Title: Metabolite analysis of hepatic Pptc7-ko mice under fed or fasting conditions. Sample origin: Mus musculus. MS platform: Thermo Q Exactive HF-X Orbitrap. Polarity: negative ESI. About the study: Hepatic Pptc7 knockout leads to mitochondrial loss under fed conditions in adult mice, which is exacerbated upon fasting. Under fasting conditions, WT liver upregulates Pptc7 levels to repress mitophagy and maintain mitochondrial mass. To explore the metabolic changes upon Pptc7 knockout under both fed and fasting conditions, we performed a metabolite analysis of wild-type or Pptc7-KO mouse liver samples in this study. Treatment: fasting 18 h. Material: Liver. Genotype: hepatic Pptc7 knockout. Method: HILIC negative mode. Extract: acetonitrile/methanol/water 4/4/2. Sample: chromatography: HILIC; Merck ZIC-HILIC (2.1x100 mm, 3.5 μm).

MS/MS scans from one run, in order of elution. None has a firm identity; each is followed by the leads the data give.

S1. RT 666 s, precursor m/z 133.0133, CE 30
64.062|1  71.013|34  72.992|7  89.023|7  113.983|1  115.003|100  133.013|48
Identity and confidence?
Assigned ions: 115.003 C4H3O4-, 89.023 C3H5O3-, 72.992 C2HO3-, 71.013 C3H3O2-. [M-H]- of C4H6O5; probably Malic acid, O=C(O)CC(O)C(=O)O or a near isomer. Confidence 0.82.
Chance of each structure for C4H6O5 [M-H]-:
- Malic acid, O=C(O)CC(O)C(=O)O: 0.36
- 2,3-dihydroxy-4-oxobutanoic acid, O=CC(O)C(O)C(=O)O: 0.09
- 2,4,4-trihydroxybut-3-enoic acid, O=C(O)C(O)C=C(O)O: 0.08
- 3,4,4-trihydroxybut-2-enoic acid, O=C(O)C=C(O)C(O)O: 0.04
- other: 0.43

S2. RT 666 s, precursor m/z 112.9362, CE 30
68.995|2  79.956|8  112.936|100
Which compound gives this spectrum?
Reads as inorganic or metal-containing ion. This scan alone may not settle the call. Confidence 0.78.

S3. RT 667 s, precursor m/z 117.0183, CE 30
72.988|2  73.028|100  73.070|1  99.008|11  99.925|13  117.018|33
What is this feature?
Mass differences fit H2O to 99.008, CO2 to 73.028.

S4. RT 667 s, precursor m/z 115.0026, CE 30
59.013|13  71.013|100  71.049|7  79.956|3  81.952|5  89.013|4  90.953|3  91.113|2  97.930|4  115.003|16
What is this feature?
Mass differences fit CO2 to 71.013.

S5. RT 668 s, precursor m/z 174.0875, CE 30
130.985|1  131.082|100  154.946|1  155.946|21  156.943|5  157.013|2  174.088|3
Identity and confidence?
[M-H]- of C6H13N3O3, probably Citrulline, NC(=O)NCCCC(N)C(=O)O. Likely class: Carboxylic acids and derivatives. Confidence 0.74.
Chance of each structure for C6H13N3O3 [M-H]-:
- Citrulline, NC(=O)NCCCC(N)C(=O)O: 0.74
- other: 0.26

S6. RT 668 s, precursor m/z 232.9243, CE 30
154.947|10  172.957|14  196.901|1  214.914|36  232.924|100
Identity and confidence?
Reads as inorganic or metal-containing ion. Confidence 0.80.

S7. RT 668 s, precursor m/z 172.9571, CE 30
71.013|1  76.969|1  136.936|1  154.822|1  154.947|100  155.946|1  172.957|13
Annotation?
Reads as inorganic or metal-containing ion. Confidence 0.80.

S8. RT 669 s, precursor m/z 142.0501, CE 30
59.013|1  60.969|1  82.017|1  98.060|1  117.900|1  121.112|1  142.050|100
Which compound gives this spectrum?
Tentative composition C6H8NO3-. This scan alone may not settle the call.

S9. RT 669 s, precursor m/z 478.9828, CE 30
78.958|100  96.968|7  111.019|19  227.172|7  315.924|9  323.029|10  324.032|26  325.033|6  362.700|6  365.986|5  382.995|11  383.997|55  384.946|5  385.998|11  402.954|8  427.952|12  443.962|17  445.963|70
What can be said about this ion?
Reads as inorganic or metal-containing ion. Confidence 0.80.

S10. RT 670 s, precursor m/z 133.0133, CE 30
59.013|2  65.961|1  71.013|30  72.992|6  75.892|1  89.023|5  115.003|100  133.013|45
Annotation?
Peaks explained: 115.003 C4H3O4-, 89.023 C3H5O3-, 72.992 C2HO3-, 71.013 C3H3O2-. [M-H]- of C4H6O5; probably Malic acid, O=C(O)CC(O)C(=O)O or a near isomer. Confidence 0.82.
Chance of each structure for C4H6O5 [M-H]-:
- Malic acid, O=C(O)CC(O)C(=O)O: 0.36
- 2,3-dihydroxy-4-oxobutanoic acid, O=CC(O)C(O)C(=O)O: 0.09
- 2,4,4-trihydroxybut-3-enoic acid, O=C(O)C(O)C=C(O)O: 0.08
- 3,4,4-trihydroxybut-2-enoic acid, O=C(O)C=C(O)C(O)O: 0.04
- other: 0.43

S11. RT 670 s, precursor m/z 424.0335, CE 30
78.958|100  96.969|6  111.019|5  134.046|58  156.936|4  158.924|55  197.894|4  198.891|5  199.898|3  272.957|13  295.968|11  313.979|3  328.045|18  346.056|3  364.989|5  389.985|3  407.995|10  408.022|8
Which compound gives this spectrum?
Tentative composition C11H15N5O9PS-. This scan alone may not settle the call. Confidence 0.72. The spectrum may be mixed.
Chance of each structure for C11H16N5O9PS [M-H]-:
- Nc1ncnc2c1ncn2C1OC(COP(=O)(O)CS(=O)(=O)O)C(O)C1O: 0.13
- other: 0.87

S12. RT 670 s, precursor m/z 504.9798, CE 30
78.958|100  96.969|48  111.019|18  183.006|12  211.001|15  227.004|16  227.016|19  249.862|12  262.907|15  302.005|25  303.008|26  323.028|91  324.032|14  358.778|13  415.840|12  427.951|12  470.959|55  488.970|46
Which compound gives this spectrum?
Reads as inorganic or metal-containing ion. This scan alone may not settle the call. Confidence 0.78.

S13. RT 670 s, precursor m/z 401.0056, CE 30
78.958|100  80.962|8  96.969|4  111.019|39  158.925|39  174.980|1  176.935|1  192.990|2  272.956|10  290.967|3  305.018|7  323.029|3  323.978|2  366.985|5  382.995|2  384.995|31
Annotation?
Reads as inorganic or metal-containing ion. Confidence 0.80.

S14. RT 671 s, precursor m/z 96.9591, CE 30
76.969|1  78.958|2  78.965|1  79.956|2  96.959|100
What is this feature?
Reads as inorganic or metal-containing ion. Confidence 0.80.

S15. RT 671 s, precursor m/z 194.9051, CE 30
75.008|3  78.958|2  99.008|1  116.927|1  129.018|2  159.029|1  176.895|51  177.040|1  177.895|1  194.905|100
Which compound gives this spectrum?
Reads as inorganic or metal-containing ion. This scan alone may not settle the call. Confidence 0.78.

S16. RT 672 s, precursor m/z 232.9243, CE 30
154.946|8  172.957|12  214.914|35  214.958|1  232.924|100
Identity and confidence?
Reads as inorganic or metal-containing ion. Confidence 0.80.

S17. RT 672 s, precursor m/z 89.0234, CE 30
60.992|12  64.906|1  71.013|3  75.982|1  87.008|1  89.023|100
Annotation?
Mass differences fit H2O to 71.013, C2H4 to 60.992.

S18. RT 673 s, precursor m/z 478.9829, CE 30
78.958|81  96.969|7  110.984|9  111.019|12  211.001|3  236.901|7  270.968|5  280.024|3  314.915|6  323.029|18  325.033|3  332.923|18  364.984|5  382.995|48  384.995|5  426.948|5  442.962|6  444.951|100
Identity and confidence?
Reads as inorganic or metal-containing ion. Confidence 0.80.

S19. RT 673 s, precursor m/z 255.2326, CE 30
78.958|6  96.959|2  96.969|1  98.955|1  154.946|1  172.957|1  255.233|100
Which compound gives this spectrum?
Tentative composition C16H31O2-.

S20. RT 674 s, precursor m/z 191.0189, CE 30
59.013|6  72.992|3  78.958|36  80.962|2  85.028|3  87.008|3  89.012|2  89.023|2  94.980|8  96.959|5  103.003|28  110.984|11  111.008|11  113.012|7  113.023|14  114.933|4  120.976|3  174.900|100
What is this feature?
Main product ions: 113.023 C5H5O3-, 111.008 C5H3O3-, 103.003 C3H3O4-, 59.013 C2H3O2-. Likely formula C6H8O7 ([M-H]-, ion C6H7O7-). Much of the strong signal is not assigned to this ion.

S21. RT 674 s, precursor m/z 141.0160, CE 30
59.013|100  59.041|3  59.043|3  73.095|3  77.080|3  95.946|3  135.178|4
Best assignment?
Composition CH5N2O6-; not identified further. Possibly formed in the source. Much of the strong signal is not assigned to this ion.

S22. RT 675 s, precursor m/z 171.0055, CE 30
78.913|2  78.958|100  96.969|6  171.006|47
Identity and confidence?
Main product ions: 96.969 H2O4P-, 78.958 O3P-. [M-H]- of C3H9O6P, probably Glycerol 3-phosphate, O=P(O)(O)OCC(O)CO. Likely class: Glycerophospholipids. Confidence 0.74.
Chance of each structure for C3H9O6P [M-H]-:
- Glycerol 3-phosphate, O=P(O)(O)OCC(O)CO: 0.74
- Glycerol 2-phosphate, O=P(O)(O)OC(CO)CO: 0.06
- other: 0.20

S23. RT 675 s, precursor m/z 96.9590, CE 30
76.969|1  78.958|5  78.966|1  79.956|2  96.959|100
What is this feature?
Reads as inorganic or metal-containing ion. Confidence 0.80.

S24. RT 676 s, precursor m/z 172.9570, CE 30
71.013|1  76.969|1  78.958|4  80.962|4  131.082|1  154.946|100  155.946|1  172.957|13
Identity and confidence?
Reads as inorganic or metal-containing ion. Confidence 0.80.

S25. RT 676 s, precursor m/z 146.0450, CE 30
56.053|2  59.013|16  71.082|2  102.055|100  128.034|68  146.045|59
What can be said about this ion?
Main product ions: 128.034 C5H6NO3-, 102.055 C4H8NO2-, 59.013 C2H3O2-. [M-H]- of C5H9NO4, probably glutamic acid, NC(CCC(=O)O)C(=O)O. Likely class: Carboxylic acids and derivatives. Confidence 0.87.
Chance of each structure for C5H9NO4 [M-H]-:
- glutamic acid, NC(CCC(=O)O)C(=O)O: 0.87
- other: 0.13
